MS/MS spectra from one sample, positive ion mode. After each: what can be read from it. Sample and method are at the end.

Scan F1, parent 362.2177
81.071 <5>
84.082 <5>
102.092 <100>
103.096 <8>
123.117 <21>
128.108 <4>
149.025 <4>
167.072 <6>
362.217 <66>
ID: Formula candidates: C17H32NO7+ 0.44. Fragments with one fitting formula: 102.092 C5H12NO+. Elutes at 46 s.

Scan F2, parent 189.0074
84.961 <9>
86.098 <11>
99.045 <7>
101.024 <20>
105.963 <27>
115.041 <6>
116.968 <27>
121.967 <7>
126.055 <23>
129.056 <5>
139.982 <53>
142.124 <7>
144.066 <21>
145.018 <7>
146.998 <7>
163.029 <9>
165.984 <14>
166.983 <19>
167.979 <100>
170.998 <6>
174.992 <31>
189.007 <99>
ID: Likely inorganic or metal-containing ion. Elutes at 46 s.

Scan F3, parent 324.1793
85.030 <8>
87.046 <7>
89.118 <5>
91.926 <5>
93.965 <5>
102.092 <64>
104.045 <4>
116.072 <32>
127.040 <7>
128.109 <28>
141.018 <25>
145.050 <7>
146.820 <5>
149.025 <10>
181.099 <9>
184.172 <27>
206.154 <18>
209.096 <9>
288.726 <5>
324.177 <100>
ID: Tentatively CC1(C)CC(OC(=O)CCC(=O)O)CC(C)(C)N1CCO (C15H27NO5, [M+Na]+). Another ion of the same compound would help confirm this. Elutes at 49 s.
Peak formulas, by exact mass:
  102.092 C5H12NO+
  127.040 C6H7O3+
  141.018 C6H5O4+
  145.050 C6H9O4+
  206.154 C13H20NO+
  324.177 C15H27NNaO5+ (precursor)

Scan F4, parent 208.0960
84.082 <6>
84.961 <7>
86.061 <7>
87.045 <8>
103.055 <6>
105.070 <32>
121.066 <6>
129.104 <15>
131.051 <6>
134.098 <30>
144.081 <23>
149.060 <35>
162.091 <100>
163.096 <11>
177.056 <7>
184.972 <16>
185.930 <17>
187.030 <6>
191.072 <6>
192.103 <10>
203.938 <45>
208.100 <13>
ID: Precursor loses CH2O2 to 162.091, CH2O2 + H2O to 144.081. Fragments with one fitting formula: 144.081 C10H10N+, 105.070 C8H9+. Elutes at 51 s.

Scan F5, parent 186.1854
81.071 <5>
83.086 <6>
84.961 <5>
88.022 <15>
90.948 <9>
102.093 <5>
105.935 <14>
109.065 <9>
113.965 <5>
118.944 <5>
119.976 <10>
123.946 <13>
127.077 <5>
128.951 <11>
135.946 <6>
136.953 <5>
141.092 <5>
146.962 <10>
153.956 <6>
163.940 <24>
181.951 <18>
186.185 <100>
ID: Likely inorganic or metal-containing ion. Elutes at 51 s.

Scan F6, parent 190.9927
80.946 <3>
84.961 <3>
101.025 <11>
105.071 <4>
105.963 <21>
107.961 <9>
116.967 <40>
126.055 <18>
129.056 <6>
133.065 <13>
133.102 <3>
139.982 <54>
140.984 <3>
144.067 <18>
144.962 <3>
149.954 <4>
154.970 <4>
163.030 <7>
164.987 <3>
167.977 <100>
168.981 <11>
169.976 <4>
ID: Likely inorganic or metal-containing ion. Elutes at 52 s.

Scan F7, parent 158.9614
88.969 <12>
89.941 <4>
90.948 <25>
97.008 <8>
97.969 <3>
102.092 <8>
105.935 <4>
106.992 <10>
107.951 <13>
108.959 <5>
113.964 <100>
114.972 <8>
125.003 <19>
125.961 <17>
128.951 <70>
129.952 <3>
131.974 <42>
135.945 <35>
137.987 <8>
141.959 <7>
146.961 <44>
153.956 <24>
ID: Likely inorganic or metal-containing ion. Elutes at 54 s.

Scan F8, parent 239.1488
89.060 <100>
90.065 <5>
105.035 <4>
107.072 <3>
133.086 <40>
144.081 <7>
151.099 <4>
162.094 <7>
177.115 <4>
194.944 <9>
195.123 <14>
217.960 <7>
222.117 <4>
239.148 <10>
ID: Tentatively pentaethylene glycol, OCCOCCOCCOCCOCCO or a related isomer (C10H22O6, [M+H]+). This scan alone may not settle the call. Elutes at 56 s.
Peak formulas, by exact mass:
  89.060 C4H9O2+
  133.086 C6H13O3+
  195.123 C8H19O5+ (C2H4O lost)
  239.148 C10H23O6+ (precursor)
Ranked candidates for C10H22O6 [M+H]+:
  pentaethylene glycol, OCCOCCOCCOCCOCCO: 46%
  other: 54%

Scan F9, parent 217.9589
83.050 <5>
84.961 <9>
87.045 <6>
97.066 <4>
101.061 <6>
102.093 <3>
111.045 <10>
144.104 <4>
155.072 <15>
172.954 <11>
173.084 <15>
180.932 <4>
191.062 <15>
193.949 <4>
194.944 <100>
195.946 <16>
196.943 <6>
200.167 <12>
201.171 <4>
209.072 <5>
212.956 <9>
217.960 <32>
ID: Likely inorganic or metal-containing ion. Elutes at 56 s.

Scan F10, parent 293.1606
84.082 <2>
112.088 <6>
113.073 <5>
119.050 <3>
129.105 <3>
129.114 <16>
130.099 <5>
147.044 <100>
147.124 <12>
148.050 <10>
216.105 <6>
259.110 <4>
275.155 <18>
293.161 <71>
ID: Ion C14H21N4O3+, likely [M+H]+ of C14H20N4O3; structure open. This scan alone may not settle the call. Elutes at 56 s.
Peak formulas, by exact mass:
  129.114 C5H13N4+
  147.044 C9H7O2+
  147.124 C5H15N4O+
  293.161 C14H21N4O3+ (precursor)
Ranked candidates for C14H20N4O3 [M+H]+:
  N=C(N)NCC(O)CCNC(=O)C=Cc1ccc(O)cc1: 22%
  NC(N)=NCCC(O)CNC(=O)C=Cc1ccc(O)cc1: 3%
  other: 75%

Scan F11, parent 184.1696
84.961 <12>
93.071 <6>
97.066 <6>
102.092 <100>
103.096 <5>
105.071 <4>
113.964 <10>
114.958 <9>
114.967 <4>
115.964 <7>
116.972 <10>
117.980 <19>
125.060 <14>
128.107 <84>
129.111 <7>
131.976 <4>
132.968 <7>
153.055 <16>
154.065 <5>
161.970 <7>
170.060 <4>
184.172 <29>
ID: Ion C11H22NO+, likely [M+H]+ of C11H21NO; structure open. Elutes at 56 s.
Peak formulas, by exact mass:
  102.092 C5H12NO+ (C6H10 lost)
  128.107 C7H14NO+ (C4H8 lost)

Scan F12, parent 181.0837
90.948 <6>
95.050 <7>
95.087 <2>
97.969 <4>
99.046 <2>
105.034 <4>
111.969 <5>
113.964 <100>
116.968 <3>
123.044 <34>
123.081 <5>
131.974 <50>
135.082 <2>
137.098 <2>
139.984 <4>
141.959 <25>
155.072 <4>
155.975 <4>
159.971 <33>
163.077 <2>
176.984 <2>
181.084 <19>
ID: Likely inorganic or metal-containing ion. This scan alone may not settle the call. Elutes at 57 s.

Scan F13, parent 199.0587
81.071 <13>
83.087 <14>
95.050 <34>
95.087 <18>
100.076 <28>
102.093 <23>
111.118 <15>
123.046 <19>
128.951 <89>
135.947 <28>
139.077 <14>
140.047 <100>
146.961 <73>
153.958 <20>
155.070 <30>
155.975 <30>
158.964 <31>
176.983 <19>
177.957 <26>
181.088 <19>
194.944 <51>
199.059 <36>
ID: Precursor loses CO2 to 155.070. Fragments with one fitting formula: 155.070 C8H11O3+, 95.050 C6H7O+. Elutes at 57 s.

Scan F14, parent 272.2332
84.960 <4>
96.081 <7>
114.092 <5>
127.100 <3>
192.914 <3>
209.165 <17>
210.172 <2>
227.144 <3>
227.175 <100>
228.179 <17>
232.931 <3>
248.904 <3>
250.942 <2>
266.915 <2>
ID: Formula candidates: C14H30N3O2+ 0.22. Precursor loses C2H7N to 227.175. Fragments with one fitting formula: 96.081 C6H10N+. Elutes at 58 s.

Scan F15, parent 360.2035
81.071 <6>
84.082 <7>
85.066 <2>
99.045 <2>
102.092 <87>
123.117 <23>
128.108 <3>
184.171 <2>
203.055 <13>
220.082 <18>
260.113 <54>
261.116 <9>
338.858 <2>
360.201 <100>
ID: Tentative composition C17H30NO7+. This scan alone may not settle the call. Elutes at 60 s.
Peak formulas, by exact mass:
  102.092 C5H12NO+
  203.055 C8H11O6+
  220.082 C8H14NO6+
  260.113 C11H18NO6+
  360.201 C17H30NO7+ (precursor)

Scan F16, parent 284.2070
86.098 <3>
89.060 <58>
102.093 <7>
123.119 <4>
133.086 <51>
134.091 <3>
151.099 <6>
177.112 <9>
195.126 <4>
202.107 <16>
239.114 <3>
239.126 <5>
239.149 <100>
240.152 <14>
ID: Ion C12H30NO6+, likely [M+NH4]+ of C12H26O6; structure open. This scan alone may not settle the call. Elutes at 61 s.
Peak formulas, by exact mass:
  89.060 C4H9O2+
  133.086 C6H13O3+
  239.149 C10H23O6+ (C2H7N lost)

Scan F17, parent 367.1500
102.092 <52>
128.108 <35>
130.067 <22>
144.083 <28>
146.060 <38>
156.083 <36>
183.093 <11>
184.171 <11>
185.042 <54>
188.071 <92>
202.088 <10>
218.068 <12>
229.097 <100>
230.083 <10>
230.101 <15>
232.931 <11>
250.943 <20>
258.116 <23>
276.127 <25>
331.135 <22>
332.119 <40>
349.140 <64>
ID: Tentative composition C17H23N2O7+. Another ion of the same compound would help confirm this. Elutes at 61 s.
Peak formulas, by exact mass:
  102.092 C5H12NO+
  146.060 C9H8NO+
  183.093 C12H11N2+
  188.071 C11H10NO2+
  218.068 C11H10N2O3+•
  229.097 C13H13N2O2+
  349.140 C17H21N2O6+ (H2O lost)

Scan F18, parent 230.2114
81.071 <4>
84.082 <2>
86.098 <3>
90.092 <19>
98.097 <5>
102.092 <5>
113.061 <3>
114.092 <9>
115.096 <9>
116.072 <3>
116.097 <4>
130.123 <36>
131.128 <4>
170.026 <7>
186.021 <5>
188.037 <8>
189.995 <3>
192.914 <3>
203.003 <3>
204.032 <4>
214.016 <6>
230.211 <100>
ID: Tentative composition C13H28NO2+. Elutes at 62 s.
Peak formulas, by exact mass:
  81.071 C6H9+
  90.092 C4H12NO+
  98.097 C6H12N+
  102.092 C5H12NO+
  114.092 C6H12NO+
  130.123 C7H16NO+
  230.211 C13H28NO2+ (precursor)

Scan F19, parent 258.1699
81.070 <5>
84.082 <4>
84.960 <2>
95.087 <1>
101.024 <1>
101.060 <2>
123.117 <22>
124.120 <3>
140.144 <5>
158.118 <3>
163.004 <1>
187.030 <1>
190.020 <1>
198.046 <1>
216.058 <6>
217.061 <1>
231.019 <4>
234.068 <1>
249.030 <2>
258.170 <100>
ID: Tentative composition C13H24NO4+. This scan alone may not settle the call. Elutes at 63 s.
Peak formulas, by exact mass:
  81.070 C6H9+
  101.060 C5H9O2+
  140.144 C9H18N+
  158.118 C8H16NO2+
  258.170 C13H24NO4+ (precursor)
Ranked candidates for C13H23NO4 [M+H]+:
  COC(=O)C1CC(C)(C)N(OC(C)=O)C(C)(C)C1: 10%
  other: 90%

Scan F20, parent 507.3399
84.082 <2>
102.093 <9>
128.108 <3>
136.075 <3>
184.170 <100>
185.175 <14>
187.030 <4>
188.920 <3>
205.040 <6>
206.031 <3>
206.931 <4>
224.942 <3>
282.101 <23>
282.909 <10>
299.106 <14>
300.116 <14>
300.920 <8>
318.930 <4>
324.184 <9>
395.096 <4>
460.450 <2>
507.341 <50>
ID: Tentative composition C26H48N2NaO6+. Another ion of the same compound would help confirm this. Elutes at 64 s.
Peak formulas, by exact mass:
  184.170 C11H22NO+
  507.341 C26H48N2NaO6+ (precursor)

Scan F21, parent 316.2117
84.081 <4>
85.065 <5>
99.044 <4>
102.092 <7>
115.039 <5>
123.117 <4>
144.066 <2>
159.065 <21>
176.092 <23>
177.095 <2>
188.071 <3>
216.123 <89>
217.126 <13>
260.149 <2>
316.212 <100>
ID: Tentatively COC(=O)CCC(=O)OCCN1C(C)(C)CC(O)CC1(C)C (C16H29NO5, [M+H]+). Elutes at 64 s.
Peak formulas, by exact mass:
  84.081 C5H10N+
  85.065 C5H9O+
  99.044 C5H7O2+
  102.092 C5H12NO+
  115.039 C5H7O3+
  159.065 C7H11O4+
  176.092 C7H14NO4+
  216.123 C10H18NO4+
  316.212 C16H30NO5+ (precursor)
Ranked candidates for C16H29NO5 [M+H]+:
  COC(=O)CCC(=O)OCCN1C(C)(C)CC(O)CC1(C)C: 65%
  C=C(CC(=O)OC)OOCCN1C(C)(C)CC(O)CC1(C)C: 6%
  COC(=O)CCC(=O)OCCN1C(C)(C)CCC(O)C1(C)C: 3%
  other: 26%

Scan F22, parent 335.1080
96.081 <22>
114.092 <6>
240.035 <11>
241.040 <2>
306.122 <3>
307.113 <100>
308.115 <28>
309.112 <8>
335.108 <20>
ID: Precursor loses CO to 307.113. Fragments with one fitting formula: 114.092 C6H12NO+, 96.081 C6H10N+. Elutes at 65 s.

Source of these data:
Listed for the study as a whole: Homo sapiens, environmental samples
Instrument: Orbitrap (Q-Exactive)
Study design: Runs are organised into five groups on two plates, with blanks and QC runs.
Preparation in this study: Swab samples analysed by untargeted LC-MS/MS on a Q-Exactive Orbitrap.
Run details: material: swab
